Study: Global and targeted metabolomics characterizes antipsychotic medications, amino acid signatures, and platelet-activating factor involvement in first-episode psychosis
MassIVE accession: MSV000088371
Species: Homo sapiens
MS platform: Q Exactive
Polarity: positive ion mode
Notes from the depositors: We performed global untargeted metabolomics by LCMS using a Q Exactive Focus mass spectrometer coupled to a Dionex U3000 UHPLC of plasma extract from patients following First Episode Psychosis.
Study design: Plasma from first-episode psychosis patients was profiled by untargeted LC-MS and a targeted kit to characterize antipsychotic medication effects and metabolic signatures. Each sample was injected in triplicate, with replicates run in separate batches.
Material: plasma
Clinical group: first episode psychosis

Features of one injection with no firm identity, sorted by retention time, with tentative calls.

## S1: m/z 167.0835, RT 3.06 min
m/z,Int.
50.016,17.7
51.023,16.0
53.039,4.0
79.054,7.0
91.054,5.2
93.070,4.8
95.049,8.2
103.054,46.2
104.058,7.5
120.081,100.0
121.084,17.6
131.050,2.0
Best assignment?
Fragments with one fitting formula: 120.081 C8H10N+, 103.054 C8H7+, 95.049 C6H7O+, 91.054 C7H7+, 79.054 C6H7+, 51.023 C4H3+.

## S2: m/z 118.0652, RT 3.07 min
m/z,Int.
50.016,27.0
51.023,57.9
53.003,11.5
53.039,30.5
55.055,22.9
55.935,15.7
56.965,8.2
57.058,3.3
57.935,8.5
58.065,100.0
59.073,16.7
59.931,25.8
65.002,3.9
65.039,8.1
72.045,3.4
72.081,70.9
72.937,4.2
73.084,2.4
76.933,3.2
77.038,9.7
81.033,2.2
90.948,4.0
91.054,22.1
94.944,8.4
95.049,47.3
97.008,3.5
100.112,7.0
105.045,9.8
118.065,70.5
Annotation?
Ion formula C8H8N+; adduct and structure open. Possibly formed in the source.

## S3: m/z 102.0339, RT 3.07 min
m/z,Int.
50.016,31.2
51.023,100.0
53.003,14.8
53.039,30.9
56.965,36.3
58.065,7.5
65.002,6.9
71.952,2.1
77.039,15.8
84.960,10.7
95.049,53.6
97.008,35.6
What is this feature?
Not annotated.

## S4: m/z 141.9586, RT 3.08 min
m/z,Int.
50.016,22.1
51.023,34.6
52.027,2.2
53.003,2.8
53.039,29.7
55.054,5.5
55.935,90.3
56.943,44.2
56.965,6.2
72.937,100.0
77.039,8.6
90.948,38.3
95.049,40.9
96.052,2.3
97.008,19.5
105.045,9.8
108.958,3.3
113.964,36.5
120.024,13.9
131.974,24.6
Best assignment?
Likely iron adduct ion: FeC3H4NO2+. Estimated probability 0.97.

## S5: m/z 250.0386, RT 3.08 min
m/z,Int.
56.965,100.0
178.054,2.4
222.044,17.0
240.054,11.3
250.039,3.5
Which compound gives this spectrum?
Likely calcium adduct ion: CaC10H12NO4+. Estimated probability 0.87.

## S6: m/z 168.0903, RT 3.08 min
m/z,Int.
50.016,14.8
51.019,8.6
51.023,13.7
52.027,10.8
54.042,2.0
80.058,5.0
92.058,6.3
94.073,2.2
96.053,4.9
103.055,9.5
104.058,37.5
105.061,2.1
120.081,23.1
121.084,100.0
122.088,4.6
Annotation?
Fragments with one fitting formula: 120.081 C8H10N+, 103.055 C8H7+.

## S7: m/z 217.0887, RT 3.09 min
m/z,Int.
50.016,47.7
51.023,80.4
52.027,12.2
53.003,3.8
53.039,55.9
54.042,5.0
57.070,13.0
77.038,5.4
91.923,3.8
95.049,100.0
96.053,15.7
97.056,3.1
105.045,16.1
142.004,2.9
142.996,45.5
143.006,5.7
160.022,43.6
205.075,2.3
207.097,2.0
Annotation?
Fragments with one fitting formula: 95.049 C6H7O+, 57.070 C4H9+, 53.039 C4H5+, 51.023 C4H3+. Formula candidates: C10H17O3S+, score 0.17.

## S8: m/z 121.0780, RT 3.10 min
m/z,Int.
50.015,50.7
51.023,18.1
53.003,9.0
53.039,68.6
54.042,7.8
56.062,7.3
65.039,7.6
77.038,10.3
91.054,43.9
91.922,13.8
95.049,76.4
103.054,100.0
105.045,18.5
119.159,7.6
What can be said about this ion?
Fragments with one fitting formula: 91.054 C7H7+, 65.039 C5H5+, 53.039 C4H5+, 51.023 C4H3+.

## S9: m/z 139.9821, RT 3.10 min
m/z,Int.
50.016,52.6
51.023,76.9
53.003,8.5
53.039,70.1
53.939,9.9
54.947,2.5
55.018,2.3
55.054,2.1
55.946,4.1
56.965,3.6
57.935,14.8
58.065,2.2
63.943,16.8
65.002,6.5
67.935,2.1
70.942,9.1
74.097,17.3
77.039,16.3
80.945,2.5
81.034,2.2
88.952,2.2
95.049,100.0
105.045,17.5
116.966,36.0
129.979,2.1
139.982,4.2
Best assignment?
Not annotated.

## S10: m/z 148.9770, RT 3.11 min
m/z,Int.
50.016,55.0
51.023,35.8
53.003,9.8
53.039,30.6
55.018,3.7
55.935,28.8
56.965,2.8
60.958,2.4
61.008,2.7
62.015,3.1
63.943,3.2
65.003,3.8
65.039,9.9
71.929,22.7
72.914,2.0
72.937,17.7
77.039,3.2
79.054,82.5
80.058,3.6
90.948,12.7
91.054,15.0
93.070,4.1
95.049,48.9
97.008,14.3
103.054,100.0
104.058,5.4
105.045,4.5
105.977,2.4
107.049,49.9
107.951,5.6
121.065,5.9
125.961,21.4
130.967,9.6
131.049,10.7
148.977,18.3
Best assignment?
No annotation.

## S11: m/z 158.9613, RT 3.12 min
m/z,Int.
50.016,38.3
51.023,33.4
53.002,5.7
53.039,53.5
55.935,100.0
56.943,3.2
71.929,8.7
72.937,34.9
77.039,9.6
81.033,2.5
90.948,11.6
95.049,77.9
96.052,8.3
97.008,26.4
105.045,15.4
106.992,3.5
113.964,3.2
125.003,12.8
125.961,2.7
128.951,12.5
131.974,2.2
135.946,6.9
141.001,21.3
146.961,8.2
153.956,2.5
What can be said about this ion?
Likely iron adduct ion: FeC3H5NO3+. Estimated probability 0.97.

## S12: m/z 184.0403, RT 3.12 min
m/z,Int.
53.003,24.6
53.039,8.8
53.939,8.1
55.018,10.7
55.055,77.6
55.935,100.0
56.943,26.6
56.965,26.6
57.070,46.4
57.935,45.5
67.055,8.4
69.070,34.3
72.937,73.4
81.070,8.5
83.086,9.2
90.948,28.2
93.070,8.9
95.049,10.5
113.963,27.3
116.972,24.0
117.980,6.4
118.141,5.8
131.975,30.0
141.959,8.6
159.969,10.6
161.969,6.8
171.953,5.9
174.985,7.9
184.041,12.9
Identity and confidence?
Ion formula C6H11NNaO2S+; adduct and structure open. This ion alone may not settle the call.

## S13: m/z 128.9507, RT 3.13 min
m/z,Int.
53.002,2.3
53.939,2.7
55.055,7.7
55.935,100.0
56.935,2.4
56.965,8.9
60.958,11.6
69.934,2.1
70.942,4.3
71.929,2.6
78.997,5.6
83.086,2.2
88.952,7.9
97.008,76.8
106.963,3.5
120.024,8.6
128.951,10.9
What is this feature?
Likely iron adduct ion: FeC2H3NO2+. Estimated probability 0.97.

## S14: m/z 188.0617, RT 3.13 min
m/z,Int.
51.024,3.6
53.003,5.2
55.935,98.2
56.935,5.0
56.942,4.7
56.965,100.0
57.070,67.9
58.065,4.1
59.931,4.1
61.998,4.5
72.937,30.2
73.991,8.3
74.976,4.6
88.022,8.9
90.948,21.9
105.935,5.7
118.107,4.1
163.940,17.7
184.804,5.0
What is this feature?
Reads as inorganic or metal-containing ion. A better scan would help confirm this. Estimated probability 0.78.

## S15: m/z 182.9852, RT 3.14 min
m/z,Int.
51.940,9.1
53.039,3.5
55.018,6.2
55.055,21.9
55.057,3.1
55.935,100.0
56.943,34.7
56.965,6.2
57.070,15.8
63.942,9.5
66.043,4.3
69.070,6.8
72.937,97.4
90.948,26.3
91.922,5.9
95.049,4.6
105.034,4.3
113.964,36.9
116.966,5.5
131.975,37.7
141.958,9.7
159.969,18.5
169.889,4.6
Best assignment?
Reads as inorganic or metal-containing ion. Estimated probability 0.80.
